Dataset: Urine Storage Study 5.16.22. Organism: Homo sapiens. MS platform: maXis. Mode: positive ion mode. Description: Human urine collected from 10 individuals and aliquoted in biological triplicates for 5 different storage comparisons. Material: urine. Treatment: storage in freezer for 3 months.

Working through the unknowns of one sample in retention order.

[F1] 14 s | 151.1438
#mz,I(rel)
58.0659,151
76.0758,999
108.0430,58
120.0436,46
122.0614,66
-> Best ion formula, uncertain: C6H19N2O2+. This spectrum alone may not be enough to confirm it.
Fragment ions: 76.0758 C3H10NO+ loss of C3H9NO

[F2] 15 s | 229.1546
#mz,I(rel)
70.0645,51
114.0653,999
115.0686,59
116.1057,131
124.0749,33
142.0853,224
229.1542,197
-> Best ion formula, uncertain: C11H21N2O3+. A better scan would help confirm this. Much of the strong signal is not assigned to this ion.

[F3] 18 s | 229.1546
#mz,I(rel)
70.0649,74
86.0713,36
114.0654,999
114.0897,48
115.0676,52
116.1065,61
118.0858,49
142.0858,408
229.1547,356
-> Composition C11H21N2O3+; not identified further. A better scan would help confirm this. Much of the strong signal is not assigned to this ion.

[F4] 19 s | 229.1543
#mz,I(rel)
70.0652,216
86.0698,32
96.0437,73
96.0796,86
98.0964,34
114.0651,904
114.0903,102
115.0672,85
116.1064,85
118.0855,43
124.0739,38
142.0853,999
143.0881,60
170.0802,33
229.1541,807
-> Tentatively Tmap, CC(C(=O)N1CCCC1C(=O)[O-])[N+](C)(C)C (C11H21N2O3, [M]+). A better scan would help confirm this.
Possible structures (probability): Tmap, CC(C(=O)N1CCCC1C(=O)[O-])[N+](C)(C)C as [M]+: 59%; C[N+](C)(C)CCC(=O)N1CCCC1C(=O)O as [M]+ (in silico): 3%; other: 38%
Fragment ions: 229.1541 C11H21N2O3+ precursor; 142.0853 C7H12NO2+ loss of C4H9NO; 118.0855 C5H12NO2+ loss of C6H9NO; 116.1064 C6H14NO+ loss of C5H7NO2; 114.0903 C6H12NO+ loss of C5H9NO2; 96.0796 C6H10N+ loss of C5H11NO3; 96.0437 C5H6NO+ loss of C6H15NO2; 70.0652 C4H8N+ loss of C7H13NO3

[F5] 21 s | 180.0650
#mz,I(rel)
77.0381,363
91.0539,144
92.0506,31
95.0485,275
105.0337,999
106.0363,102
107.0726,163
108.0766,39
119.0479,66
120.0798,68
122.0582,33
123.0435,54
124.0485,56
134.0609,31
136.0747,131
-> Likely Hippuric acid, O=C(O)CNC(=O)c1ccccc1 (C9H9NO3, [M+H]+). Likely class: Benzene and substituted derivatives.
Possible structures for C9H9NO3 [M+H]+ (probability): Hippuric acid, O=C(O)CNC(=O)c1ccccc1: 76%; other: 24%
Fragment ions: 136.0747 C8H10NO+ loss of CO2; 123.0435 C7H7O2+ loss of C2H3NO; 119.0479 C8H7O+ loss of CH3NO2; 107.0726 C7H9N+•; 105.0337 C7H5O+ benzoyl; 95.0485 C6H7O+ loss of C3H3NO2; 91.0539 C7H7+ loss of C2H3NO3; 77.0381 C6H5+ phenyl

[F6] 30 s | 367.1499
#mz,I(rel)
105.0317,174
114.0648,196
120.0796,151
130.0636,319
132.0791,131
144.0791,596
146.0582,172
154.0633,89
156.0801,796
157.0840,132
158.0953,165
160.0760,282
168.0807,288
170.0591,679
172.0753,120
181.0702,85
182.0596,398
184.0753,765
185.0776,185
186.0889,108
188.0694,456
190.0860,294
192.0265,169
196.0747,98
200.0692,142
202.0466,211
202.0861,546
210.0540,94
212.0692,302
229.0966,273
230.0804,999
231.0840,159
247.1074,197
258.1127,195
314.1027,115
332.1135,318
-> Fragments with one fitting formula: 158.0953 C11H12N+, 156.0801 C11H10N+, 120.0796 C8H10N+, 114.0648 C4H8N3O+. Commonly read as 120.0796 (phenylalanine immonium), though other structures fit. Tentative formulas, best first: C18H19N6O3+ (96% of fragment height). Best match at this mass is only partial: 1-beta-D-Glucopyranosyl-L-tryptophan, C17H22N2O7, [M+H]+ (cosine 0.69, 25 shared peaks).

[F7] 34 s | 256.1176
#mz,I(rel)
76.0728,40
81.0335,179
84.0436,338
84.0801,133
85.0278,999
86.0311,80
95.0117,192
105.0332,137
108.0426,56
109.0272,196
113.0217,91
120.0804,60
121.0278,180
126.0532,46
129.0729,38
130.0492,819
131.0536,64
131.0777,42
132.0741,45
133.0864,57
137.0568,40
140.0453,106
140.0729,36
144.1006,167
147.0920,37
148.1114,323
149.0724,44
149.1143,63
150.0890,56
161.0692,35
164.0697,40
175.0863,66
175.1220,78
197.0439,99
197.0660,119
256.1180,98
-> Tentatively 2-furoylcarnitine, C[N+](C)(C)CC(CC(=O)[O-])OC(=O)c1ccco1 (C12H17NO5, [M+H]+).
Possible structures for C12H17NO5 [M+H]+ (probability): 2-furoylcarnitine, C[N+](C)(C)CC(CC(=O)[O-])OC(=O)c1ccco1: 54%; other: 46%
Fragment ions: 256.1180 C12H18NO5+ precursor; 197.0660 C9H11NO4+•; 197.0439 C9H9O5+ loss of C3H9N; 148.1114 C10H14N+ loss of C2H4O5; 144.1006 C7H14NO2+ loss of C5H4O3; 140.0453 C7H8O3+•; 130.0492 C5H8NO3+ loss of C7H10O2; 121.0278 C7H5O2+ loss of C5H13NO3; 120.0804 C8H10N+ loss of C4H8O5; 109.0272 C6H5O2+ loss of C6H13NO3; 105.0332 C7H5O+ loss of C5H13NO4; 95.0117 C5H3O2+ loss of C7H15NO3; 85.0278 C4H5O2+ loss of C8H13NO3; 84.0801 C5H10N+ loss of C7H8O5; 84.0436 C4H6NO+ loss of C8H12O4; 81.0335 C5H5O+ loss of C7H13NO4

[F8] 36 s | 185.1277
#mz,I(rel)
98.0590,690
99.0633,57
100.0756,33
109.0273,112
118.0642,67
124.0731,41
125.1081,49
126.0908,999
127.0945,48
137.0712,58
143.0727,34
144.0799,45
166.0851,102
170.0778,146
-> Likely N-[3-(2-oxopyrrolidin-1-yl)propyl]acetamide, CC(=O)NCCCN1CCCC1=O (C9H16N2O2, [M+H]+).
Possible structures for C9H16N2O2 [M+H]+ (probability): N-[3-(2-oxopyrrolidin-1-yl)propyl]acetamide, CC(=O)NCCCN1CCCC1=O: 77%; other: 23%
Fragment ions: 137.0712 C7H9N2O+ loss of C2H8O; 126.0908 C7H12NO+ (piece *CCCN1CCCC1=O); 118.0642 C8H8N+ loss of CH9NO2; 98.0590 C5H8NO+ loss of C4H9NO

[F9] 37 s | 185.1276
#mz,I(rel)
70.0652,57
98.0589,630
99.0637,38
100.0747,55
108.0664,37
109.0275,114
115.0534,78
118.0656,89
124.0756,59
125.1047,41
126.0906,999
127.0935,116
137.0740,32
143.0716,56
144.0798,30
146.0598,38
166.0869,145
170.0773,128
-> Likely N-[3-(2-oxopyrrolidin-1-yl)propyl]acetamide, CC(=O)NCCCN1CCCC1=O (C9H16N2O2, [M+H]+).
Possible structures for C9H16N2O2 [M+H]+ (probability): N-[3-(2-oxopyrrolidin-1-yl)propyl]acetamide, CC(=O)NCCCN1CCCC1=O: 77%; other: 23%
Fragment ions: 126.0906 C7H12NO+ (piece *CCCN1CCCC1=O); 124.0756 C7H10NO+ loss of C2H7NO; 118.0656 C8H8N+ loss of CH9NO2; 100.0747 C5H10NO+ loss of C4H7NO; 98.0589 C5H8NO+ loss of C4H9NO; 70.0652 C4H8N+ pyrrolinium (proline/pyrrolidine immonium)

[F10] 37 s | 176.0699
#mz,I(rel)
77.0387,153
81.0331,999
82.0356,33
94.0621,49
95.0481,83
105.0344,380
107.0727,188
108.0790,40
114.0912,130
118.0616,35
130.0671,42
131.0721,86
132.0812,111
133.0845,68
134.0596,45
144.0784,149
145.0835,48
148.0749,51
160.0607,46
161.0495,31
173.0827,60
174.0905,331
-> Likely formula C10H9NO2 ([M+H]+, ion C10H10NO2+).
Possible structures for C10H9NO2 [M+H]+ (probability): O=Cc1cccn1Cc1ccco1: 41%; 1-(furan-2-yl)-N-(furan-2-ylmethyl)methanimine, C(=NCc1ccco1)c1ccco1: 3%; other: 56%
Fragment ions: 148.0749 C9H10NO+ loss of CO; 134.0596 C8H8NO+ loss of C2H2O; 107.0727 C7H9N+•; 95.0481 C6H7O+ loss of C4H3NO; 81.0331 C5H5O+ loss of C5H5NO; 77.0387 C6H5+ loss of C4H5NO2

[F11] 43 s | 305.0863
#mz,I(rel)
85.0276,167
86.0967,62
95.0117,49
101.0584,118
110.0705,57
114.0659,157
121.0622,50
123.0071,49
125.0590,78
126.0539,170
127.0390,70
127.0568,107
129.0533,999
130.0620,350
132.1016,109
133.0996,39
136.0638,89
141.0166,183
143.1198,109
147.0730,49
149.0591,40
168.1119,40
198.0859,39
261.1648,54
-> Likely formula C12H16O9 ([M+H]+, ion C12H17O9+).
Fragment ions: 141.0166 C6H5O4+ loss of C6H12O5; 129.0533 C6H9O3+ loss of C6H8O6; 127.0390 C6H7O3+ loss of C6H10O6; 125.0590 C7H9O2+ loss of C5H8O7; 101.0584 C5H9O2+; 95.0117 C5H3O2+; 85.0276 C4H5O2+

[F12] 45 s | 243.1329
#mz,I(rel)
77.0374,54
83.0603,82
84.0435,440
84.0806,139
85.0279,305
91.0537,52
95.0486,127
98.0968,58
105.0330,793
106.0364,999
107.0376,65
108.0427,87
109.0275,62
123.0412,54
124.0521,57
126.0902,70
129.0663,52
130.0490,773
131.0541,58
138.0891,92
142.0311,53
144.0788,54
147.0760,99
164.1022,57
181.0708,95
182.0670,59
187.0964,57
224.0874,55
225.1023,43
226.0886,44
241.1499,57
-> Best ion formula, uncertain: C11H19N2O4+.
Fragment ions: 187.0964 C9H15O4+ loss of C2H4N2; 147.0760 C5H11N2O3+ loss of C6H8O; 130.0490 C5H8NO3+ loss of C6H11NO; 126.0902 C7H12NO+ loss of C4H7NO3; 109.0275 C6H5O2+ loss of C5H14N2O2; 105.0330 C7H5O+ loss of C4H14N2O3; 98.0968 C6H12N+ loss of C5H7NO4; 95.0486 C6H7O+ loss of C5H12N2O3; 91.0537 C7H7+ loss of C4H12N2O4; 85.0279 C4H5O2+ loss of C7H14N2O2; 84.0806 C5H10N+ loss of C6H9NO4; 84.0435 C4H6NO+ loss of C7H13NO3; 83.0603 C4H7N2+ loss of C7H12O4; 77.0374 C6H5+ loss of C5H14N2O4

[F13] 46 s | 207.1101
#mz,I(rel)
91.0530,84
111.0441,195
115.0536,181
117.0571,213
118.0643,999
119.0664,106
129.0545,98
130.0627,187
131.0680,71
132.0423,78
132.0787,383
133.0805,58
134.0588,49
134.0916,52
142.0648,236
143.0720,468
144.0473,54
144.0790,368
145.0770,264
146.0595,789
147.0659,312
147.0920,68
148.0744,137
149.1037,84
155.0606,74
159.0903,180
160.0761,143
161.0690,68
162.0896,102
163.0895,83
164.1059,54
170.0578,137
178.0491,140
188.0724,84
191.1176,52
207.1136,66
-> Composition C9H16N2NaO2+; not identified further. This ion alone may not settle the call.

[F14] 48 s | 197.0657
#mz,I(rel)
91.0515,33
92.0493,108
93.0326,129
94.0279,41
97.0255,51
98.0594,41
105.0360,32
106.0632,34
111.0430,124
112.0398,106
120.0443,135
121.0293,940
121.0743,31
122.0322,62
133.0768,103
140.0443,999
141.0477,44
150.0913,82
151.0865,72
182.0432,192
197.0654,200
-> Tentatively 1,7-dimethyluric acid, Cn1c(=O)[nH]c2[nH]c(=O)n(C)c2c1=O (C7H8N4O3, [M+H]+). Likely class: Imidazopyrimidines.
Possible structures for C7H8N4O3 [M+H]+ (probability): 1,7-dimethyluric acid, Cn1c(=O)[nH]c2[nH]c(=O)n(C)c2c1=O: 60%; 1,3-dimethyluric acid, Cn1c(=O)c2[nH]c(=O)[nH]c2n(C)c1=O: 10%; 1,9-dimethyluric acid, Cn1c(=O)[nH]c2c([nH]c(=O)n2C)c1=O: 3%; other: 27%
Fragment ions: 197.0654 C7H9N4O3+ precursor; 182.0432 C6H6N4O3+•; 140.0443 C5H6N3O2+ loss of C2H3NO; 112.0398 C5H6NO2+ loss of C2H3N3O; 98.0594 C5H8NO+ loss of C2HN3O2; 94.0279 C5H4NO+ loss of C2H5N3O2; 92.0493 C6H6N+ loss of CH3N3O3

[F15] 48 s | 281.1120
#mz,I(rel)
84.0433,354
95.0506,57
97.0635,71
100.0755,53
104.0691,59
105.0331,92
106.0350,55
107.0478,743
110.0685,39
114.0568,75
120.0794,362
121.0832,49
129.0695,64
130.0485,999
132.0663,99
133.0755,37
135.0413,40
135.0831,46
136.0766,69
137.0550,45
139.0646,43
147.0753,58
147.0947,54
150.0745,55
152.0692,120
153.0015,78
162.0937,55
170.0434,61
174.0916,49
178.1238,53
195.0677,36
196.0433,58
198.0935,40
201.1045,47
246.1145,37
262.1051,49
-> Likely formula C13H16N2O5 ([M+H]+, ion C13H17N2O5+). A better scan would help confirm this.
Fragment ions: 174.0916 C11H12NO+ loss of C2H5NO4; 170.0434 C7H8NO4+ loss of C6H9NO; 152.0692 C8H10NO2+ loss of C5H7NO3; 150.0745 C5H12NO4+ loss of C8H5NO; 147.0753 C5H11N2O3+ loss of C8H6O2; 137.0550 C3H9N2O4+ loss of C10H8O; 130.0485 C5H8NO3+ loss of C8H9NO2; 129.0695 C10H9+ loss of C3H8N2O5; 120.0794 C8H10N+ loss of C5H7NO5; 107.0478 C7H7O+ loss of C6H10N2O4; 105.0331 C7H5O+ loss of C6H12N2O4; 104.0691 C4H10NO2+ loss of C9H7NO3; 100.0755 C5H10NO+ loss of C8H7NO4; 97.0635 C6H9O+ loss of C7H8N2O4; 84.0433 C4H6NO+ loss of C9H11NO4

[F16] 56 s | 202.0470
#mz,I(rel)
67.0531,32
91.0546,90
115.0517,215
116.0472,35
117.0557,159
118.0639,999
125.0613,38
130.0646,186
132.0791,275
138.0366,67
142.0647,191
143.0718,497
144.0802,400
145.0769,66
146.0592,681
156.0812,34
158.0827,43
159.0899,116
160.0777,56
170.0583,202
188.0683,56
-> Best ion formula, uncertain: C9H9NNaO3+. Possibly formed in the source.
Fragment ions: 118.0639 C8H8N+ loss of CHNaO3; 117.0557 C8H7N+•; 91.0546 C7H7+ loss of C2H2NNaO3
